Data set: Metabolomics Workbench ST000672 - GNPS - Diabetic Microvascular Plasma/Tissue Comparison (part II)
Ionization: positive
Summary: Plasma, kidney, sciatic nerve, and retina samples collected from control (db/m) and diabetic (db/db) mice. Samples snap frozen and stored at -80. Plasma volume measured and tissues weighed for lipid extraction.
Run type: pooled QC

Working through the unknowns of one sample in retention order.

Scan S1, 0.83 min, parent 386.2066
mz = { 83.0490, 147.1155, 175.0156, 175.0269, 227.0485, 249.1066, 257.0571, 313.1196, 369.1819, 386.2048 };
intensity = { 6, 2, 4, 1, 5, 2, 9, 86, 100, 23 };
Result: Tentative composition C19H33NO5P+. (p = 0.57).
Assigned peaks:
  369.1819: C19H30O5P+
  313.1196: C15H22O5P+
  257.0571: C11H14O5P+
  227.0485: C10H12O4P+
  83.0490: C5H7O+

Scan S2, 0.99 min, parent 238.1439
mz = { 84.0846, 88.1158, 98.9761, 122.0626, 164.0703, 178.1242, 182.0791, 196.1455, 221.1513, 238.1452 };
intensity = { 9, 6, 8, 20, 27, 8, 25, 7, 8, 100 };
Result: Tentative composition C13H20NO3+.

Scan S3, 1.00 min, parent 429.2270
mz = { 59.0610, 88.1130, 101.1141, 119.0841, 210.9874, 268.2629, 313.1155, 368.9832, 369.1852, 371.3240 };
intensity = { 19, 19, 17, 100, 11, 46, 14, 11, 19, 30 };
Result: Fragments with one fitting formula: 88.1130 C5H14N+, 59.0610 C2H7N2+.

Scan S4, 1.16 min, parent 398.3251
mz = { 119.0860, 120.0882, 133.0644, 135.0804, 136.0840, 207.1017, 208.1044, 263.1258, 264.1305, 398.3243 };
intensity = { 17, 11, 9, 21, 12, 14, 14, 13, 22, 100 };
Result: Tentative composition C23H44NO4+.

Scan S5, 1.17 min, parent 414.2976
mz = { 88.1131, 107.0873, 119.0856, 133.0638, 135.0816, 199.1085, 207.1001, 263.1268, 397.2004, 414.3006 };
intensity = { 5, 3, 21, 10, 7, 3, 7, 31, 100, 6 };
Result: Fragments with one fitting formula: 135.0816 C9H11O+, 119.0856 C9H11+.

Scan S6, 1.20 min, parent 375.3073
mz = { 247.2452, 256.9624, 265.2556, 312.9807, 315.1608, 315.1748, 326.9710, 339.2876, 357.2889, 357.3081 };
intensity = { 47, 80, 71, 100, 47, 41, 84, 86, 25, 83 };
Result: Losses from the precursor: 2 H2O to 339.2876.

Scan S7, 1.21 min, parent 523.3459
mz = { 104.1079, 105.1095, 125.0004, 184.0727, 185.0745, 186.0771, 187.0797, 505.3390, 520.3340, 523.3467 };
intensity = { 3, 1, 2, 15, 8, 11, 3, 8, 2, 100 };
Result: Losses from the precursor: H2O to 505.3390. Fragments with one fitting formula: 104.1079 C5H14NO+.

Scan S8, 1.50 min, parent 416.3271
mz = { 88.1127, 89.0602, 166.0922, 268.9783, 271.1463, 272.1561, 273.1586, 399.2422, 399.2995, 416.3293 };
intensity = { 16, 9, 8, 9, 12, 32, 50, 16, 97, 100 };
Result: Fragments with one fitting formula: 89.0602 C4H9O2+, 88.1127 C5H14N+.

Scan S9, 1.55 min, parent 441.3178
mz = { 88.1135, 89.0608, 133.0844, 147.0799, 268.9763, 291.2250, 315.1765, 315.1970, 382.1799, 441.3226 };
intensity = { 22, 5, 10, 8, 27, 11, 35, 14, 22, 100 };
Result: Tentative composition C25H45O6+. A better scan would help confirm this.

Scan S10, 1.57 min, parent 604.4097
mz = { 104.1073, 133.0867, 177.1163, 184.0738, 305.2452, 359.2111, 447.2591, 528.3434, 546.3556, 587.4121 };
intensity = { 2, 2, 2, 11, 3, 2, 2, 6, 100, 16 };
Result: Ranked ion formulas (unconfirmed): C37H54N3O4+ 0.09.

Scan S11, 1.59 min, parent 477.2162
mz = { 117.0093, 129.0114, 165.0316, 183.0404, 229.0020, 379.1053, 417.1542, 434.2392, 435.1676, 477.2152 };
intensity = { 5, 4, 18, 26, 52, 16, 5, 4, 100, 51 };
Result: Tentative composition C22H39O7P2+. (p = 0.74).
Assigned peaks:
  477.2152: precursor
  435.1676: C19H33O7P2+
  379.1053: C15H25O7P2+
  229.0020: C5H11O6P2+
  165.0316: C5H10O4P+

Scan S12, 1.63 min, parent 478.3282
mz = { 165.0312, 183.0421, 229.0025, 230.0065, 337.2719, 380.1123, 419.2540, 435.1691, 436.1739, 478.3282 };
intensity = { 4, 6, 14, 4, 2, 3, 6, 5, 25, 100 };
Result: Tentative composition C24H49NO6P+.

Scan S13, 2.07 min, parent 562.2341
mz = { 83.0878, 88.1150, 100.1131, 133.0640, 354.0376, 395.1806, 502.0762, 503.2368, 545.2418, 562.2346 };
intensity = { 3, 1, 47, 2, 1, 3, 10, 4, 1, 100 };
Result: Fragments with one fitting formula: 100.1131 C6H14N+. Ranked ion formulas (unconfirmed): C21H40NO16+ 0.14.

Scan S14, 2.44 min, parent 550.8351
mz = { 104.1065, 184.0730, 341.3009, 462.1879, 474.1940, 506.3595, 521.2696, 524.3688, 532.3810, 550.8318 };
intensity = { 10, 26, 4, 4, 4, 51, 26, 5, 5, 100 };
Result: Fragments with one fitting formula: 104.1065 C5H14NO+.

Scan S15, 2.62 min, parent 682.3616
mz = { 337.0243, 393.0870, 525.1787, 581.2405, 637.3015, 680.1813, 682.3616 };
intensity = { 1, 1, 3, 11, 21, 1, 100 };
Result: Ranked ion formulas (unconfirmed): C35H56NO10S+ 0.17.

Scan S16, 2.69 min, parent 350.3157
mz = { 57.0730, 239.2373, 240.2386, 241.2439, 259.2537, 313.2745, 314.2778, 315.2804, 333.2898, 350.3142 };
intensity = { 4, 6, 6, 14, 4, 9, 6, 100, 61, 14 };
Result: Losses from the precursor: NH3 to 333.2898, H2O + NH3 to 315.2804. Ranked ion formulas (unconfirmed): C21H40N3O+ 0.95. Top candidate: [M+H]+ of C21H39N3O. Under C21H40N3O+: fragment formulas: 333.2898 C21H37N2O+, 315.2804 C21H35N2+, 239.2373 C16H31O+.

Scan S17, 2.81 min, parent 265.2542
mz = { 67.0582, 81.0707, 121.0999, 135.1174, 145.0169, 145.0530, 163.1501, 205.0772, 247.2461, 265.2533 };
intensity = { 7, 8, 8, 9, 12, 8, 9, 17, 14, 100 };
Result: The ion is C18H33O+. A better scan would help confirm this.

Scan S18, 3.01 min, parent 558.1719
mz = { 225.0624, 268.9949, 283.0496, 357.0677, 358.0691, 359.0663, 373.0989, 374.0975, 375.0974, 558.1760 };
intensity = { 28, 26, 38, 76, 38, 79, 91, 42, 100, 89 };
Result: Ranked ion formulas (unconfirmed): C23H32N3O11S+ 0.26; C27H32N3O6S2+ 0.19.

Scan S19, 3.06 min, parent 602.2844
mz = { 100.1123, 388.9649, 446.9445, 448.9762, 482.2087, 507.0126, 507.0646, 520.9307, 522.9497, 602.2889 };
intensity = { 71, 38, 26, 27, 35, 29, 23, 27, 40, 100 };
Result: Fragments with one fitting formula: 100.1123 C6H14N+.

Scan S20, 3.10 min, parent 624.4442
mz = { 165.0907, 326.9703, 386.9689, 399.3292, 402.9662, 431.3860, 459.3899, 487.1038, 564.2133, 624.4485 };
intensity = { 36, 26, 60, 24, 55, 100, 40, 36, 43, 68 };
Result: The ion is C35H62NO8+. A better scan would help confirm this.

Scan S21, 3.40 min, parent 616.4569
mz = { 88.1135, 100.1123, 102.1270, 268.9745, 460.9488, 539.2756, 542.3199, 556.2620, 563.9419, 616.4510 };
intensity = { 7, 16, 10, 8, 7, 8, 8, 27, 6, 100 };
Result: Fragments with one fitting formula: 102.1270 C6H16N+, 100.1123 C6H14N+.

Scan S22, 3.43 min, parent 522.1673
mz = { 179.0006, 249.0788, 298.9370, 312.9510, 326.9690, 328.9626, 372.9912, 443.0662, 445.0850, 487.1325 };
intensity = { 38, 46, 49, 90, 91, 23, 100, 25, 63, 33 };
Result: Losses from the precursor: H2O + NH3 to 487.1325.

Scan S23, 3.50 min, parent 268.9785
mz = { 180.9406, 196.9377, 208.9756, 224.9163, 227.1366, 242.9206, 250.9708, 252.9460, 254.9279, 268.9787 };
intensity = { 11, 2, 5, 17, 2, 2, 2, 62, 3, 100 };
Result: Reads as inorganic or metal-containing ion. (p = 0.80)

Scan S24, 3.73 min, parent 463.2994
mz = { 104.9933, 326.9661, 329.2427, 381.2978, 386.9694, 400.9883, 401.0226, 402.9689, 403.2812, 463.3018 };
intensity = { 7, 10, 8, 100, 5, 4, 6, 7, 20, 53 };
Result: Losses from the precursor: C2H4O2 to 403.2812. Ranked ion formulas (unconfirmed): C22H43N2O8+ 0.09.

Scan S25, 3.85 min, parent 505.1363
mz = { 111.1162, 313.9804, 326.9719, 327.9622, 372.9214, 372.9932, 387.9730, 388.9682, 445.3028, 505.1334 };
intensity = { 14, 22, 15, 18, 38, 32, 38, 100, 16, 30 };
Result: Fragments with one fitting formula: 111.1162 C8H15+.

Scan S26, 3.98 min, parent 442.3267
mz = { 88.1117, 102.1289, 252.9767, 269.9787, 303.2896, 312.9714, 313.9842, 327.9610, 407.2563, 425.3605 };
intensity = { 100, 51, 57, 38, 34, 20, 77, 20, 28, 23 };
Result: Fragments with one fitting formula: 102.1289 C6H16N+, 88.1117 C5H14N+.

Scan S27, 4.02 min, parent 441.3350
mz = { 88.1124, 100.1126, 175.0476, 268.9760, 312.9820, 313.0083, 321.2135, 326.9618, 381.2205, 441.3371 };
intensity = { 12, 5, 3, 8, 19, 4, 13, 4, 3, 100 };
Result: Fragments with one fitting formula: 100.1126 C6H14N+, 88.1124 C5H14N+.

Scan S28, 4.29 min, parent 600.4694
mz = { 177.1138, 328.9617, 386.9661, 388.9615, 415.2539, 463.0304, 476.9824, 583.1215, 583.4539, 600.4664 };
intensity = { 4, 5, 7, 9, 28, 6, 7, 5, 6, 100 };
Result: [M+NH4]+ of C30H62O10; a weak lead is Polidocanol, CCCCCCCCCCCCOCCOCCOCCOCCOCCOCCOCCOCCOCCO or something close to it.

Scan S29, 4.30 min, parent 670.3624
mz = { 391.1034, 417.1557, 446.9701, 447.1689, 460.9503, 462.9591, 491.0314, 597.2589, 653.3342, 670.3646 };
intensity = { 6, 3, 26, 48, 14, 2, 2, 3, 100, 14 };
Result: Ranked ion formulas (unconfirmed): C37H52NO10+ 0.12; C41H47F3N3O2+ 0.09.

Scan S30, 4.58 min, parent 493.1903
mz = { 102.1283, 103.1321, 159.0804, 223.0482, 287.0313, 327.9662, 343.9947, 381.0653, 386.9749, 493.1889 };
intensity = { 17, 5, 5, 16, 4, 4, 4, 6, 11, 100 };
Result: Fragments with one fitting formula: 102.1283 C6H16N+.
